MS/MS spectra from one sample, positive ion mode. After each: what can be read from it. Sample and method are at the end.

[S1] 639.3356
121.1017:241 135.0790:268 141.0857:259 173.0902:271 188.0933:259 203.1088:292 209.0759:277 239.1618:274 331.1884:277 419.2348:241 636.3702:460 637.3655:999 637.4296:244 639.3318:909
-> Best ion formula, uncertain: C31H52NaO12+. Another ion of the same compound would help confirm this. It comes off at 316 s.

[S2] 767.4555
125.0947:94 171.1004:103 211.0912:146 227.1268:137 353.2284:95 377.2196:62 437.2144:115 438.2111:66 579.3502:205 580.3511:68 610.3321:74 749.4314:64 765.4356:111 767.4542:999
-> Fragments: 579.3502 C32H51O9+, 437.2144 C23H33O8+, 227.1268 C12H19O4+. Tentatively Astragaloside IV, CC(C)(O)C1CCC(C)(C2C(O)CC3(C)C4CC(OC5OC(CO)C(O)C(O)C5O)C5C(C)(C)C(OC6OCC(O)C(O)C6O)CCC56CC46CCC23C)O1 or a related isomer (C41H68O14, [M+H-H2O]+). It comes off at 323 s.

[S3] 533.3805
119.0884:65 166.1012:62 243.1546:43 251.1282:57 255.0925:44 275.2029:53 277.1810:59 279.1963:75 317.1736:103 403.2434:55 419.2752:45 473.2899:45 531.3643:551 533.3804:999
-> No confident match or formula. It comes off at 329 s.

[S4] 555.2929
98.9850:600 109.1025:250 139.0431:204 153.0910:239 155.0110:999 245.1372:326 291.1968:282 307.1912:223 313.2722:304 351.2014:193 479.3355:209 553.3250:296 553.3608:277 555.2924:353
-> Best ion formula, uncertain: C25H48O11P+. Another ion of the same compound would help confirm this. It comes off at 329 s.

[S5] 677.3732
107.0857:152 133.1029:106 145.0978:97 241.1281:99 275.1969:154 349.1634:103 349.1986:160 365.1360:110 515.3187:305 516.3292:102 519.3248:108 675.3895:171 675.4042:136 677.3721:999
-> Losses from the precursor: C6H10O5 to 515.3187. Best ion formula, uncertain: C31H58NaO14+. This scan alone may not settle the call. Confidence 0.77. It comes off at 330 s.

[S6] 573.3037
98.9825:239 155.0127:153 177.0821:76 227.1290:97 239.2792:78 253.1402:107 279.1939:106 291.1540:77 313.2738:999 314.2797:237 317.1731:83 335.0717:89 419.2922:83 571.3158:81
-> Likely the lipid LPI 16:0 (C25H49O12P, [M+H]+). Confidence 0.75. It comes off at 331 s.

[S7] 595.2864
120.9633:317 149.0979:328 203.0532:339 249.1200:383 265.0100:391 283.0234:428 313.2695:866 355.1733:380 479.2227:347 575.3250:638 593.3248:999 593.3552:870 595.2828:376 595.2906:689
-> Best ion formula, uncertain: C25H49NaO12P+. Another ion of the same compound would help confirm this. It comes off at 331 s.

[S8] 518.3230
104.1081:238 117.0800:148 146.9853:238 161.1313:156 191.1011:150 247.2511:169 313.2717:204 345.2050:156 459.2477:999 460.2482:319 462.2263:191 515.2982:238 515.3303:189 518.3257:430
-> Losses from the precursor: C3H9N to 459.2477. Composition C24H50NNaO7P+; not identified further. This scan alone may not settle the call. It comes off at 337 s.

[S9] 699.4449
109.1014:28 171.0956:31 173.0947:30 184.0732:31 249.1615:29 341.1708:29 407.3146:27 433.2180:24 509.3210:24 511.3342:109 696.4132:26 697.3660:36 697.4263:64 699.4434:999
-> Small ions: 109.1014 C8H13+. It comes off at 342 s.

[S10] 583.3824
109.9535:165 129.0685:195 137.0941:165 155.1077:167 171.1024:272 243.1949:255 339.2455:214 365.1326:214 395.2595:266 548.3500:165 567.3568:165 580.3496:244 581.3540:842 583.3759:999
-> Small ions: 171.1024 C9H15O3+. It comes off at 343 s.

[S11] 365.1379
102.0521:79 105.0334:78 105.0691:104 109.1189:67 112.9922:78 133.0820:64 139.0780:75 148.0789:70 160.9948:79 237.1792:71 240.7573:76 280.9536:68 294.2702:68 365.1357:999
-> Best ion formula, uncertain: C20H22NaO5+. Another ion of the same compound would help confirm this. It comes off at 343 s.

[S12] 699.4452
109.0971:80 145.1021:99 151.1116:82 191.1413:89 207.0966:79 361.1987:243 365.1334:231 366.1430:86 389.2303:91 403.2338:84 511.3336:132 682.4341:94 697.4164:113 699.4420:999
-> Small ions: 145.1021 C11H13+. Candidate ion formulas, none certain: C43H57F2N4O2+, score 0.15. It comes off at 344 s.

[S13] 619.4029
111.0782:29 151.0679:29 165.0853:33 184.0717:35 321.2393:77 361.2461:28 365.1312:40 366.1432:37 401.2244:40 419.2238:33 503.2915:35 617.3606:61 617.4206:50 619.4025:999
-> Not annotated. It comes off at 356 s.

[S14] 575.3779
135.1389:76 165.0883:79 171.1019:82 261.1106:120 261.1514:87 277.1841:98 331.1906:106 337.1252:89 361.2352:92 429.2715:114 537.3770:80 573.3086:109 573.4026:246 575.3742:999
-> Small ions: 171.1019 C9H15O3+. It comes off at 359 s.

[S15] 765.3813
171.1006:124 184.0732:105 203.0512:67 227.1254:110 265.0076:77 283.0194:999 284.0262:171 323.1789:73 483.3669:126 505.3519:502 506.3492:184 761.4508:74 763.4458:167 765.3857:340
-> Fragments: 265.0076 C6H11NaO8P+, 227.1254 C10H20NaO4+, 171.1006 C9H15O3+. Likely the lipid PI 25:1;O2 (C34H63O15P, [M+Na]+). Confidence 0.83. It comes off at 360 s.

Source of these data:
Organism listed for the study: Homo sapiens
Instrument: maXis
Preparation in this study: Swabs of laptop surface extracted and analysed by LC-MS/MS on a Bruker maXis instrument.
Study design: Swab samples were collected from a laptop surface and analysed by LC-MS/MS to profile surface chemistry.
Setting: laptop surface
Material: laptop surface swab
Study: laptop v3
Keywords: Laptop
Repository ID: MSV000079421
